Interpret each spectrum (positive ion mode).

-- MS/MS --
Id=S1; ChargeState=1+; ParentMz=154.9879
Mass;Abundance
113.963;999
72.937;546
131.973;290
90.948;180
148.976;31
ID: Likely inorganic or metal-containing ion. Retention 176 s.

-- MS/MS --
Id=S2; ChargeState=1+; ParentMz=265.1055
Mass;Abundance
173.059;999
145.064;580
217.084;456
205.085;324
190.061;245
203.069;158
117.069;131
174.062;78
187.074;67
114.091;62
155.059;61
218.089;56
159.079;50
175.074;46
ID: Fragments with one fitting formula: 117.069 C9H9+. No confident formula. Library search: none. Retention 176 s.

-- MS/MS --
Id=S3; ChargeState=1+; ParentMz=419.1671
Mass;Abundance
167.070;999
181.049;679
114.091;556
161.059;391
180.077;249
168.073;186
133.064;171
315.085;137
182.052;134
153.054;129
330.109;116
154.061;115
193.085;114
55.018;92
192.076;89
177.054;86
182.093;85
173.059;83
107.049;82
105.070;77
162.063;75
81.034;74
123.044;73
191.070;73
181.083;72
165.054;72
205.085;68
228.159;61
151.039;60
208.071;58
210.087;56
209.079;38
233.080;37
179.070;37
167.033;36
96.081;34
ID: Fragments with one fitting formula: 154.061 C6H8N3O2+, 123.044 C7H7O2+, 105.070 C8H9+, 81.034 C5H5O+, 55.018 C3H3O+. No confident formula. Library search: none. Retention 177 s.

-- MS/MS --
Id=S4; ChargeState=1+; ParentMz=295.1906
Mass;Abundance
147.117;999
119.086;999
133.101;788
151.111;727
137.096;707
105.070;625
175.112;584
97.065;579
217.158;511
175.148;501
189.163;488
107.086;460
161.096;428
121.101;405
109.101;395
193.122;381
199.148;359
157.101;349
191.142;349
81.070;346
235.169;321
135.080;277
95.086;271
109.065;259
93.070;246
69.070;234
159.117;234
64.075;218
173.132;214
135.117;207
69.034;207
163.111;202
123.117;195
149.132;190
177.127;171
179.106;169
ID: Fragments with one fitting formula: 173.132 C13H17+, 159.117 C12H15+, 149.132 C11H17+, 147.117 C11H15+, 135.117 C10H15+, 133.101 C10H13+, 123.117 C9H15+, 119.086 C9H11+, 109.101 C8H13+, 109.065 C7H9O+, 107.086 C8H11+, 105.070 C8H9+, 97.065 C6H9O+, 95.086 C7H11+, 93.070 C7H9+, 81.070 C6H9+, 69.070 C5H9+, 69.034 C4H5O+. No confident formula. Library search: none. Retention 179 s.

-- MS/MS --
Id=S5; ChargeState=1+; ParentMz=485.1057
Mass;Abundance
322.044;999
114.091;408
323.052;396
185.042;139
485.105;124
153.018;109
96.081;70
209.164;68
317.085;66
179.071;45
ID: Fragments with one fitting formula: 114.091 C6H12NO+, 96.081 C6H10N+. No confident formula. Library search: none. Retention 181 s.

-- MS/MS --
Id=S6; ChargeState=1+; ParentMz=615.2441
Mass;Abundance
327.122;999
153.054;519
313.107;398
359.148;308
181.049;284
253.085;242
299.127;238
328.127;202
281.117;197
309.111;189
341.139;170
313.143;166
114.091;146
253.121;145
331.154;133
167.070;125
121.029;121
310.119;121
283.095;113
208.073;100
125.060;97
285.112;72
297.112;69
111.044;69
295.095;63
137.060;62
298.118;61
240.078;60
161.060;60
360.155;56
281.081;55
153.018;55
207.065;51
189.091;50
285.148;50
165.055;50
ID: Fragments with one fitting formula: 125.060 C7H9O2+, 114.091 C6H12NO+, 111.044 C6H7O2+. No confident formula. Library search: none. Retention 181 s.

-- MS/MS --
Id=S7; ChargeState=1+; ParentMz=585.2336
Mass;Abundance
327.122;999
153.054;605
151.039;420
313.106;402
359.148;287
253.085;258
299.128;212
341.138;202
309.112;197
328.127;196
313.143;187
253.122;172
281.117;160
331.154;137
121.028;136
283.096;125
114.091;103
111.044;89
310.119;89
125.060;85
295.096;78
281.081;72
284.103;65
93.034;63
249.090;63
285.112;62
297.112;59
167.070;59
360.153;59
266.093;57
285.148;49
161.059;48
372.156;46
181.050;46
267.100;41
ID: Fragments with one fitting formula: 125.060 C7H9O2+, 114.091 C6H12NO+, 111.044 C6H7O2+, 93.034 C6H5O+. No confident formula. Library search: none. Retention 182 s.

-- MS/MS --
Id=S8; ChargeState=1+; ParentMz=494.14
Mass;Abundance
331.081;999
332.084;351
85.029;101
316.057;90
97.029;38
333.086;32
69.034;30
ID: Fragments with one fitting formula: 85.029 C4H5O2+. No confident formula. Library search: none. Retention 183 s.

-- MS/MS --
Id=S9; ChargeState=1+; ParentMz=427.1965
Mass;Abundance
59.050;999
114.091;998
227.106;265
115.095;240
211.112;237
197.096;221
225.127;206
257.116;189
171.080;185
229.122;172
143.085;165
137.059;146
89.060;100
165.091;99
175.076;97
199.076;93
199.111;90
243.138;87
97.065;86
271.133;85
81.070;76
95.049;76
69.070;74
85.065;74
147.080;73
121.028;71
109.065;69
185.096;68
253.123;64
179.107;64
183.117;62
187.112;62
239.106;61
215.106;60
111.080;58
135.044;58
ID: Fragments with one fitting formula: 143.085 C11H11+, 114.091 C6H12NO+, 111.080 C7H11O+, 109.065 C7H9O+, 97.065 C6H9O+, 95.049 C6H7O+, 89.060 C4H9O2+, 85.065 C5H9O+, 81.070 C6H9+, 69.070 C5H9+, 59.050 C3H7O+. No confident formula. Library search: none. Retention 185 s.

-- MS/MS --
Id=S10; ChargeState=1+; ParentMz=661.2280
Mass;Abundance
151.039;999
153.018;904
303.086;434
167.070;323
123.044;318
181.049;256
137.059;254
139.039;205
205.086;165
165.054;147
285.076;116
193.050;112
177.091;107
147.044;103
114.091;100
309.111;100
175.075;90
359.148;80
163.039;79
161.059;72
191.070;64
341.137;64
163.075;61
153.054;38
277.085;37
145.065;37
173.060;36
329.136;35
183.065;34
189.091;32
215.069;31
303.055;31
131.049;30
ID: Fragments with one fitting formula: 123.044 C7H7O2+, 114.091 C6H12NO+. No confident formula. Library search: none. Retention 187 s.

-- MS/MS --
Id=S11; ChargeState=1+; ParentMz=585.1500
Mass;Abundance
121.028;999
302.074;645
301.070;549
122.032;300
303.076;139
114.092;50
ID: Fragments with one fitting formula: 114.092 C6H12NO+. No confident formula. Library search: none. Retention 194 s.

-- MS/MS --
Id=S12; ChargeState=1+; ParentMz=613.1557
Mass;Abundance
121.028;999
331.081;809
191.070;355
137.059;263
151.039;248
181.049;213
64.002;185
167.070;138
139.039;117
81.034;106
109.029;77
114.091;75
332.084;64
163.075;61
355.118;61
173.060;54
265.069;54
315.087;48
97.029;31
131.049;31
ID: Fragments with one fitting formula: 139.039 C7H7O3+, 114.091 C6H12NO+, 109.029 C6H5O2+, 81.034 C5H5O+. No confident formula. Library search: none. Retention 201 s.

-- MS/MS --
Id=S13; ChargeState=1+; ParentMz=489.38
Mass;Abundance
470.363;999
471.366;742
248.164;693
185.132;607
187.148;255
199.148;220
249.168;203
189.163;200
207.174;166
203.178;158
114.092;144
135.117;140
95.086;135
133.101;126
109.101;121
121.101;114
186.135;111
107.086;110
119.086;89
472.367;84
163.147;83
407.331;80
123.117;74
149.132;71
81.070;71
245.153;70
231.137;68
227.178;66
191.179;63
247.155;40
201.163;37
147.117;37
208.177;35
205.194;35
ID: Fragments with one fitting formula: 149.132 C11H17+, 135.117 C10H15+, 133.101 C10H13+, 123.117 C9H15+, 119.086 C9H11+, 114.092 C6H12NO+, 109.101 C8H13+, 107.086 C8H11+, 95.086 C7H11+, 81.070 C6H9+. No confident formula. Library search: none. Retention 208 s.

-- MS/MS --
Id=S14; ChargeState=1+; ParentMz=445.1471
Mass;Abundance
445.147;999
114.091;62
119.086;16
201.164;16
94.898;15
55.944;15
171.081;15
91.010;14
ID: Fragments with one fitting formula: 119.086 C9H11+, 114.091 C6H12NO+. No confident formula. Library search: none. Retention 209 s.

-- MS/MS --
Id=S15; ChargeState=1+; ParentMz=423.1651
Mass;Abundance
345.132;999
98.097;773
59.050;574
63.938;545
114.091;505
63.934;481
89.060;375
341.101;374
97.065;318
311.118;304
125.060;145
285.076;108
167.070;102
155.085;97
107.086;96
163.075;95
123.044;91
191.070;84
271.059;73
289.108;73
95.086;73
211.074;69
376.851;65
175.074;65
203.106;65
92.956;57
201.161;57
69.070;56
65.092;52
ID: Fragments with one fitting formula: 155.085 C12H11+, 125.060 C7H9O2+, 114.091 C6H12NO+, 107.086 C8H11+, 98.097 C6H12N+, 97.065 C6H9O+, 95.086 C7H11+, 89.060 C4H9O2+, 69.070 C5H9+, 59.050 C3H7O+. Commonly read as 89.060 (polyethylene glycol unit), though other structures fit. No confident formula. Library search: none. Retention 209 s.

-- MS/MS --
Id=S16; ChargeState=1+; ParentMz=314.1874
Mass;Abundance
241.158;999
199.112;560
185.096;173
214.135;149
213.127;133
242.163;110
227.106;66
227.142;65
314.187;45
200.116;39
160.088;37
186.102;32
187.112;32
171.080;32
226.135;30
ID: No confident formula. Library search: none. Retention 221 s.

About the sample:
Sample origin: Euphorbiaceae
Mass spectrometer: Q-Exactive Plus
Preparation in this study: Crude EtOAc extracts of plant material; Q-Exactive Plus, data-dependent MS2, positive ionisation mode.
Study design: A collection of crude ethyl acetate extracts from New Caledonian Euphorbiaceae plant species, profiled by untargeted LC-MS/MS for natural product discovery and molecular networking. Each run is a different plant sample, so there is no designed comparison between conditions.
Method: Q-Exactive Plus, ddMS2, positive mode
Extract: ethyl acetate
Setting: New Caledonia
Material: plant crude extract
Project: New Caledonian Euphorbiaceae part1
